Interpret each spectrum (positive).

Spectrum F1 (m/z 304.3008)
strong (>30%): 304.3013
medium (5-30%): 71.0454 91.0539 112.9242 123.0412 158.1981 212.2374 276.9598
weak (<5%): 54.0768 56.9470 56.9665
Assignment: [M]+ of C21H38N; a weak lead is Benzododecinium, CCCCCCCCCCCC[N+](C)(C)Cc1ccccc1 or something close to it. Eluted at 645 s.

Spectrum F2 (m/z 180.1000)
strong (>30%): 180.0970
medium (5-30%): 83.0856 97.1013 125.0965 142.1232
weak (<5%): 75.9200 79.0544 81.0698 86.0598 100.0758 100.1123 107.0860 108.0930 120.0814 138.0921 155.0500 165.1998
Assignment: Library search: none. Formula: undetermined. By mass alone: 125.0965 C8H13O+, 100.1123 C6H14N+, 100.0758 C5H10NO+, 97.1013 C7H13+, 86.0598 C4H8NO+, 83.0856 C6H11+, 81.0698 C6H9+. Eluted at 410 s.

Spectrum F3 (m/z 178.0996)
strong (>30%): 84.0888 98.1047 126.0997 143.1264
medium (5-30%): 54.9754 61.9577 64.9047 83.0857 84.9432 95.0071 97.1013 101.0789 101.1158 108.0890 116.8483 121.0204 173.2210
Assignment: Ion formula C8H17ClNO+; adduct and structure open. This scan alone may not settle the call. Some main peaks are unassigned, so the spectrum may be mixed. Eluted at 409 s.

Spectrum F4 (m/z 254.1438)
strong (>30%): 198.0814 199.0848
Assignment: Best structure, with high confidence: Irgarol, CSc1nc(NC2CC2)nc(NC(C)(C)C)n1 (C11H19N5S, [M+H]+). Some main peaks are unassigned, so the spectrum may be mixed. Eluted at 473 s.

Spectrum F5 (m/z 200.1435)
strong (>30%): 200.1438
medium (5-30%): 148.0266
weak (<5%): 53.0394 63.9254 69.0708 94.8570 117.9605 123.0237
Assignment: Tentative composition C14H18N+. Eluted at 393 s.

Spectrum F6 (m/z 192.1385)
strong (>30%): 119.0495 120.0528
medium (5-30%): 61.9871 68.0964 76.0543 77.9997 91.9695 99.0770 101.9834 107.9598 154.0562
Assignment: Ion formula C12H18NO+; adduct and structure open. Some main peaks are unassigned, so the spectrum may be mixed. Eluted at 479 s.

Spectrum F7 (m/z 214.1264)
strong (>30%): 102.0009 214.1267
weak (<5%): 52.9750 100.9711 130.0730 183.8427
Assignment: Likely Octhilinone, CCCCCCCCn1sccc1=O (C11H19NOS, [M+H]+). Confidence 0.71. Eluted at 562 s.
Ranked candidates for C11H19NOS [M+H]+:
- Octhilinone, CCCCCCCCn1sccc1=O: 0.71
- other: 0.29
Assigned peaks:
- 102.0009 C3H4NOS+
- 214.1267 C11H20NOS+ (precursor)

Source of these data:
Listed for the study as a whole: Synechococcus, environmental samples
MS platform: LTQ Orbitrap Elite
Preparation in this study: Solid-phase extraction (PPL) of dissolved organic matter; LC-MS/MS on LTQ Orbitrap Elite in positive mode.
Material: algal extract
Method: LTQ Orbitrap Elite, positive mode, MS2
Dataset: DOM Interlab-LC-MS 2021 Lab 04
Keywords: DOM
